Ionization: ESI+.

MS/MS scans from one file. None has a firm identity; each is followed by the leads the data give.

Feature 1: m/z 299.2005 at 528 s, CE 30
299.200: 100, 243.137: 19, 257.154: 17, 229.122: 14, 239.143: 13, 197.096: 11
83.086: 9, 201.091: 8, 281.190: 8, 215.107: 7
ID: Ion formula C20H27O2+; adduct and structure open. Likely class: Prenol lipids. (p = 1.00).
Peak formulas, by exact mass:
- 83.086: C6H11+
- 197.096: C14H13O+
- 201.091: C13H13O2+ (C7H14 lost)
- 215.107: C14H15O2+ (C6H12 lost)
- 229.122: C15H17O2+ (C5H10 lost)
- 257.154: C17H21O2+ (C3H6 lost)
- 281.190: C20H25O+ (H2O lost)
- 299.200: C20H27O2+ precursor

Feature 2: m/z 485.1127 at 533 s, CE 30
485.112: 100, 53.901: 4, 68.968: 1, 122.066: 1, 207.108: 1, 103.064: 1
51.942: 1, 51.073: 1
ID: Ion formula C23H21F3N2NaO3S+; adduct and structure open. Another ion of the same compound would help confirm this.

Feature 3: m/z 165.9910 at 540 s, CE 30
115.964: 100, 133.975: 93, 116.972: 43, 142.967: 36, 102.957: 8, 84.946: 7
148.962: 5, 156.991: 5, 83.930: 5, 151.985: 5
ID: Likely inorganic or metal-containing ion. (p = 0.80)

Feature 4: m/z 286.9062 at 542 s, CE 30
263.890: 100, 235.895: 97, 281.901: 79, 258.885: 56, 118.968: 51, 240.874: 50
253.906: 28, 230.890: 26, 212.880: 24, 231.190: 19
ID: Likely inorganic or metal-containing ion. (p = 0.80)

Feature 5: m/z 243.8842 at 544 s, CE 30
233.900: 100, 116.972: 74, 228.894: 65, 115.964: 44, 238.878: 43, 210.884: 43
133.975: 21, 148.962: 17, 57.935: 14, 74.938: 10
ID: Likely inorganic or metal-containing ion. (p = 0.80)

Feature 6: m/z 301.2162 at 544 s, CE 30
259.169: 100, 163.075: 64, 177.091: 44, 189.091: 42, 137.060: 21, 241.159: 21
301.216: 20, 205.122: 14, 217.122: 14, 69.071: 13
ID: Ion C20H29O2+, likely [M+H]+ of C20H28O2; structure open. Likely class: Prenol lipids. (p = 0.84).
Peak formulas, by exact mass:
- 69.071: C5H9+
- 137.060: C8H9O2+
- 163.075: C10H11O2+
- 177.091: C11H13O2+
- 189.091: C12H13O2+
- 205.122: C13H17O2+ (C7H12 lost)
- 217.122: C14H17O2+ (C6H12 lost)
- 241.159: C17H21O+ (C3H8O lost)
- 259.169: C17H23O2+ (C3H6 lost)
- 301.216: C20H29O2+ precursor
Structure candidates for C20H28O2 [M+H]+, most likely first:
- 0.18 Sugiol, CC(C)c1cc2c(cc1O)C1(C)CCCC(C)(C)C1CC2=O
- 0.09 CC(C)c1cc2c(cc1O)C(=O)CC1C(C)(C)CCCC21C
- 0.08 CC(C)C1=C2CCC3C(C)(C)CCCC3(C)C2=CC(=O)C1=O
- 0.07 Buddlejone, CC(C)C1=CC=C2C(=C(O)CC3C(C)(C)CCCC23C)C1=O
- 0.58 not listed

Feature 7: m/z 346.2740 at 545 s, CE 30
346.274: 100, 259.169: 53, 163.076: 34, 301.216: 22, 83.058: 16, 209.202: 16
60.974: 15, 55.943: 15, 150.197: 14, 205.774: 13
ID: Ion formula probably C22H36NO2+.

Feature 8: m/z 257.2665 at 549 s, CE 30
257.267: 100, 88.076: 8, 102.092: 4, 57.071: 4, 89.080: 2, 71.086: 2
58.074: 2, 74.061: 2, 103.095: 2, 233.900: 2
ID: Formula: undetermined. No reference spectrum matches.

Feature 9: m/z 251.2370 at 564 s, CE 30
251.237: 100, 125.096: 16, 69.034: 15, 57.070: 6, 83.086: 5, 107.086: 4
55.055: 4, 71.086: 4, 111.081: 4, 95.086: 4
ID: Ion C17H31O+, likely [M+H]+ of C17H30O; structure open. (p = 0.73).
Peak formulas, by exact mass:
- 55.055: C4H7+
- 57.070: C4H9+
- 69.034: C4H5O+
- 71.086: C5H11+
- 83.086: C6H11+
- 95.086: C7H11+
- 107.086: C8H11+
- 111.081: C7H11O+
- 125.096: C8H13O+
- 251.237: C17H31O+ precursor
Structure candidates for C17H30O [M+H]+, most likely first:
- 0.45 5,5-dimethyl-3-nonylcyclohex-2-en-1-one, CCCCCCCCCC1=CC(=O)CC(C)(C)C1
- 0.55 not listed

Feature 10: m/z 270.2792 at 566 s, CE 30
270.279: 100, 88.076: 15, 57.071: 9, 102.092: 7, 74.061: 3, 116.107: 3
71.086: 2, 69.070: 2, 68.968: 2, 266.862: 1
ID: [M+H]+ of C17H35NO; a weak lead is Heptadecanamide, CCCCCCCCCCCCCCCCC(N)=O or something close to it. Likely class: Fatty Acyls. (p = 0.57).
Peak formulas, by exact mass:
- 57.071: C4H9+
- 69.070: C5H9+
- 71.086: C5H11+
- 74.061: C3H8NO+
- 88.076: C4H10NO+
- 102.092: C5H12NO+
- 116.107: C6H14NO+
- 270.279: C17H36NO+ precursor
Structure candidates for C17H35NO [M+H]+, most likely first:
- 0.57 Heptadecanamide, CCCCCCCCCCCCCCCCC(N)=O
- 0.43 not listed

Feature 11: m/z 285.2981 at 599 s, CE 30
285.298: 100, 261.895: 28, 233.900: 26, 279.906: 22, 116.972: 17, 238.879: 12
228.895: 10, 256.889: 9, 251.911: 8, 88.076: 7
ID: Formula: undetermined. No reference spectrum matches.

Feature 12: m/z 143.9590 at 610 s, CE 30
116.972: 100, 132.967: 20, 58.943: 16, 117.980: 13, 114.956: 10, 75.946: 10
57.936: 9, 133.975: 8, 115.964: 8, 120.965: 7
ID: Likely inorganic or metal-containing ion. (p = 0.80)

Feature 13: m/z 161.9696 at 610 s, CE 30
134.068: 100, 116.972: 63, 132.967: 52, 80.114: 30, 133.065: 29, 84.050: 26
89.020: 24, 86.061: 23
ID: Likely inorganic or metal-containing ion. (p = 0.80)

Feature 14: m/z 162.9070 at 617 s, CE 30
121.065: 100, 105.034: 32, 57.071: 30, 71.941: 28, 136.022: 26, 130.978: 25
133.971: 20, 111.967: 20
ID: Formula: undetermined. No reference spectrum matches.

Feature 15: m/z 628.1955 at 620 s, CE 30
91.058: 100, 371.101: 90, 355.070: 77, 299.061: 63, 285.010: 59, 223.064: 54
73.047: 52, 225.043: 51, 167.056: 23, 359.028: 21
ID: Likely siloxane background ion. (p = 0.95)
